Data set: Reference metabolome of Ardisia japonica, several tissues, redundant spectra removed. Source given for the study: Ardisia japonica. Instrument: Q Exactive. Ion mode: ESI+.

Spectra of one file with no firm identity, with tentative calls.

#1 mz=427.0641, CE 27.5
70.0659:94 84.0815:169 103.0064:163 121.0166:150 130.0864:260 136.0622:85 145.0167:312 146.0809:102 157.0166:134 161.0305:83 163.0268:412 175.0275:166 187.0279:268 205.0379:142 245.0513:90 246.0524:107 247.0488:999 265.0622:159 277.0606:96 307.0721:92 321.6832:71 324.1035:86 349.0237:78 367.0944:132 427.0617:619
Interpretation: By mass alone: 146.0809 C6H12NO3+, 136.0622 C5H6N5+, 130.0864 C6H12NO2+.

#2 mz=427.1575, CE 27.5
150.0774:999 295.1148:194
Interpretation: Tentatively CC(O)C(NC(=O)N(C)c1ncnc2c1ncn2C1OC(CO)C(O)C1O)C(=O)O (C16H22N6O8, [M+H]+). Likely class: Purine nucleosides. Estimated probability 0.51.
Chance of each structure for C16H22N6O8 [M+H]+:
- 0.51 CC(O)C(NC(=O)N(C)c1ncnc2c1ncn2C1OC(CO)C(O)C1O)C(=O)O
- 0.03 CN(C(=O)NC1OCC(O)C1O)c1ncnc2c1ncn2C1OC(CO)C(O)C1O
- 0.46 not listed
Fragment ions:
- 150.0774: C6H8N5+
- 295.1148: C11H15N6O4+

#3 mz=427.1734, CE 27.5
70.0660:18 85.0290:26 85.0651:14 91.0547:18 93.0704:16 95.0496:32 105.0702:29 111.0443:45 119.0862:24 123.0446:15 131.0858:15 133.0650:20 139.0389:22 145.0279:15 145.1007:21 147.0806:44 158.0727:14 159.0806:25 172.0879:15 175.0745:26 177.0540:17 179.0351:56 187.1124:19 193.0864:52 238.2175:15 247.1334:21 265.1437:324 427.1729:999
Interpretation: By mass alone: 145.1007 C11H13+, 139.0389 C7H7O3+, 111.0443 C6H7O2+, 105.0702 C8H9+, 95.0496 C6H7O+, 91.0547 C7H7+, 85.0290 C4H5O2+.

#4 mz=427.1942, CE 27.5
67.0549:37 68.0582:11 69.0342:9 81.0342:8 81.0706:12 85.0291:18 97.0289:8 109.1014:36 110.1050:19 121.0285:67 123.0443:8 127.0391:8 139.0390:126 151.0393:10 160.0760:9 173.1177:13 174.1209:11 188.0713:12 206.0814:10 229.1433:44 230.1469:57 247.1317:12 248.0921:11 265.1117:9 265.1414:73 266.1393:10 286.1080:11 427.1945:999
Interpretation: Ion formula probably C19H32NaO9+. Estimated probability 0.63.
Fragment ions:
- 67.0549: C5H7+
- 69.0342: C4H5O+
- 81.0342: C5H5O+
- 81.0706: C6H9+
- 85.0291: C4H5O2+
- 97.0289: C5H5O2+
- 109.1014: C8H13+
- 121.0285: C7H5O2+
- 123.0443: C7H7O2+
- 127.0391: C6H7O3+
- 139.0390: C7H7O3+
- 151.0393: C8H7O3+
- 173.1177: C9H17O3+
- 229.1433: C12H21O4+
- 265.1414: C13H22NaO4+
- 427.1945: precursor

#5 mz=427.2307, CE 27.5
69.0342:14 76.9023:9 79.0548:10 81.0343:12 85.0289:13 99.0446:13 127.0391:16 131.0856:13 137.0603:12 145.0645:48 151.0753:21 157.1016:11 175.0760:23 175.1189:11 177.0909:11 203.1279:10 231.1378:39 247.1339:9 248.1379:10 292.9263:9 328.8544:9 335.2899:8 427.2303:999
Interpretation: By mass alone: 157.1016 C12H13+, 145.0645 C10H9O+, 131.0856 C10H11+, 127.0391 C6H7O3+, 99.0446 C5H7O2+, 85.0289 C4H5O2+, 79.0548 C6H7+.

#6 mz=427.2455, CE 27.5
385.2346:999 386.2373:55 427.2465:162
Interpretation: Ion formula probably C24H36NaO5+. Estimated probability 0.83.
Fragment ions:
- 385.2346: C22H34NaO4+ (loss of C2H2O)
- 427.2465: precursor

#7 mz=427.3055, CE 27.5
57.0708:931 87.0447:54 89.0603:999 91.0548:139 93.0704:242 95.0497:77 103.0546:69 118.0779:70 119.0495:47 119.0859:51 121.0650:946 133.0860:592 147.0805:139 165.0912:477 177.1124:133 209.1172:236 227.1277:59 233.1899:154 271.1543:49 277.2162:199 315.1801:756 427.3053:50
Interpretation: Tentatively CC(C)(C)CC(C)(C)c1ccc(OCCOCCOCCOCCOCCO)cc1 (C24H42O6, [M+H]+). Likely class: Benzene and substituted derivatives. Estimated probability 0.68.
Chance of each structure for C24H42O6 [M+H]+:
- 0.68 CC(C)(C)CC(C)(C)c1ccc(OCCOCCOCCOCCOCCO)cc1
- 0.32 not listed
Fragment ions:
- 57.0708: C4H9+
- 87.0447: C4H7O2+
- 91.0548: C7H7+
- 93.0704: C7H9+
- 95.0497: C6H7O+
- 103.0546: C8H7+
- 119.0495: C8H7O+
- 119.0859: C9H11+
- 121.0650: C8H9O+
- 147.0805: C10H11O+
- 165.0912: C10H13O2+
- 209.1172: C12H17O3+
- 227.1277: C12H19O4+
- 233.1899: C16H25O+
- 271.1543: C14H23O5+
- 277.2162: C18H29O2+
- 315.1801: C16H27O6+
- 427.3053: precursor

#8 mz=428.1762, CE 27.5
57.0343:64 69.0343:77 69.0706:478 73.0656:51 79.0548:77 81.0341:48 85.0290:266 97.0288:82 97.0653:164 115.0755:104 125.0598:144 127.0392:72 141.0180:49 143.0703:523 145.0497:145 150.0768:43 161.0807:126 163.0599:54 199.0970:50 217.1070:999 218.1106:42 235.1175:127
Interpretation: Ion formula probably C16H30NO12+. Estimated probability 0.87.
Fragment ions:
- 57.0343: C3H5O+
- 69.0343: C4H5O+
- 69.0706: C5H9+
- 73.0656: C4H9O+
- 79.0548: C6H7+
- 81.0341: C5H5O+
- 85.0290: C4H5O2+
- 97.0288: C5H5O2+
- 97.0653: C6H9O+
- 115.0755: C6H11O2+
- 125.0598: C7H9O2+
- 127.0392: C6H7O3+
- 141.0180: C6H5O4+
- 143.0703: C7H11O3+
- 145.0497: C6H9O4+
- 150.0768: C5H12NO4+
- 161.0807: C7H13O4+
- 163.0599: C6H11O5+
- 199.0970: C10H15O4+
- 217.1070: C10H17O5+
- 235.1175: C10H19O6+

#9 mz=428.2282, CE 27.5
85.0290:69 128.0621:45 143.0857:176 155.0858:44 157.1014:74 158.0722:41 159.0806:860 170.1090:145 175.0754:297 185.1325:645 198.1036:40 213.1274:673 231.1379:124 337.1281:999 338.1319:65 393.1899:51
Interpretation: C21H34NO8+; most likely C21H30O8 as [M+NH4]+. No structure assigned. Estimated probability 0.94.
Chance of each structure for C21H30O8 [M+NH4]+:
- 0.07 Pteroside D, Cc1cc2c(c(C)c1CCOC1OC(CO)C(O)C(O)C1O)C(=O)C(C)(C)C2O
- 0.03 Pteroside A, Cc1cc2c(c(C)c1CCOC1OC(CO)C(O)C(O)C1O)C(=O)C(C)(CO)C2
- 0.90 not listed
Fragment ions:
- 85.0290: C4H5O2+
- 143.0857: C11H11+
- 155.0858: C12H11+
- 157.1014: C12H13+
- 159.0806: C11H11O+
- 170.1090: C13H14+•
- 175.0754: C11H11O2+
- 185.1325: C14H17+
- 213.1274: C15H17O+
- 231.1379: C15H19O2+
- 393.1899: C21H29O7+ (loss of H2O + NH3)

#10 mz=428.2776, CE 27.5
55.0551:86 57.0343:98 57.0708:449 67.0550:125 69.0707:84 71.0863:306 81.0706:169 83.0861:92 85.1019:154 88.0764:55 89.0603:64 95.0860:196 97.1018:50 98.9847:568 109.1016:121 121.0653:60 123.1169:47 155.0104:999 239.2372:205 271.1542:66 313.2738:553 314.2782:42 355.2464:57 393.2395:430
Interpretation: Likely the lipid LPA 16:0 (C19H39O7P, [M+NH4]+). Estimated probability 0.76.
Fragment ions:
- 55.0551: C4H7+
- 57.0343: C3H5O+
- 57.0708: C4H9+
- 67.0550: C5H7+
- 69.0707: C5H9+
- 71.0863: C5H11+
- 81.0706: C6H9+
- 83.0861: C6H11+
- 85.1019: C6H13+
- 89.0603: C4H9O2+
- 95.0860: C7H11+
- 97.1018: C7H13+
- 98.9847: H4O4P+
- 109.1016: C8H13+
- 121.0653: C8H9O+
- 123.1169: C9H15+
- 155.0104: C3H8O5P+
- 239.2372: C16H31O+
- 393.2395: C19H38O6P+ (loss of H2O + NH3)

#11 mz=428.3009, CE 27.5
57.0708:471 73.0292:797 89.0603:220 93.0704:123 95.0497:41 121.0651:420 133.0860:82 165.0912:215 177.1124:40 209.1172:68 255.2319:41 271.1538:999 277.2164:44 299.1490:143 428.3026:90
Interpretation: C23H42NO6+; most likely C23H38O6 as [M+NH4]+. No structure assigned. Estimated probability 0.88.
Chance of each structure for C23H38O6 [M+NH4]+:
- 0.19 CC(C)(C)CC(C)(C)c1ccc(OCCOCCOCCOCCOC=O)cc1 (in silico)
- 0.81 not listed
Fragment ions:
- 57.0708: C4H9+
- 73.0292: C3H5O2+
- 93.0704: C7H9+
- 95.0497: C6H7O+
- 121.0651: C8H9O+
- 165.0912: C10H13O2+
- 209.1172: C12H17O3+
- 255.2319: C16H31O2+
- 271.1538: C14H23O5+
- 277.2164: C18H29O2+
- 299.1490: C15H23O6+
- 428.3026: precursor

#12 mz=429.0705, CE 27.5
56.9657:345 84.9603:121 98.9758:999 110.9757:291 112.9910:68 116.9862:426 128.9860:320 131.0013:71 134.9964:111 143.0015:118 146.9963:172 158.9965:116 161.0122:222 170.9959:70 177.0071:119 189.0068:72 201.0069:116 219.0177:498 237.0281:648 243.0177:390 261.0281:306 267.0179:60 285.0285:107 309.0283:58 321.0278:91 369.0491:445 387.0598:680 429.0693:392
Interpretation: Likely calcium adduct ion: CaC16H21O11+. Estimated probability 0.79.

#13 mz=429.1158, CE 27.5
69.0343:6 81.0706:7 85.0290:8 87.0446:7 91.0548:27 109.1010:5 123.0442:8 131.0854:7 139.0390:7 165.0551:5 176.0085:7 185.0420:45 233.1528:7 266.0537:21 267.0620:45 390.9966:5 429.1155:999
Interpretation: [M+Na]+ of C20H22O9; a weak lead is trichocarpin, O=C(OCc1ccccc1)c1cc(O)ccc1OC1OC(CO)C(O)C(O)C1O or something close to it. Estimated probability 0.58.
Chance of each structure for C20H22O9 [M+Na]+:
- 0.58 trichocarpin, O=C(OCc1ccccc1)c1cc(O)ccc1OC1OC(CO)C(O)C(O)C1O
- 0.06 O=C(OCc1ccccc1)c1c(O)cccc1OC1OC(CO)C(O)C(O)C1O
- 0.36 not listed
Fragment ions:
- 69.0343: C4H5O+
- 81.0706: C6H9+
- 85.0290: C4H5O2+
- 87.0446: C4H7O2+
- 91.0548: C7H7+
- 109.1010: C8H13+
- 123.0442: C7H7O2+
- 131.0854: C10H11+
- 139.0390: C7H7O3+
- 165.0551: C9H9O3+
- 176.0085: C7H5NaO4+•
- 185.0420: C6H10NaO5+
- 267.0620: C14H12NaO4+
- 429.1155: precursor

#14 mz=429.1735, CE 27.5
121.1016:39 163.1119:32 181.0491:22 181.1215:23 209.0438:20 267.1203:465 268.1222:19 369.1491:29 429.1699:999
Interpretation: Losses from the precursor: C6H10O5 to 267.1203. By mass alone: 163.1119 C11H15O+, 121.1016 C9H13+.

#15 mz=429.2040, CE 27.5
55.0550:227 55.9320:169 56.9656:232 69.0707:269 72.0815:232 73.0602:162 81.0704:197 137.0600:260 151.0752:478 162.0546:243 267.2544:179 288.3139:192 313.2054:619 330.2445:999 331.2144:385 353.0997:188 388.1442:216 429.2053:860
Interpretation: By mass alone: 137.0600 C8H9O2+, 81.0704 C6H9+.
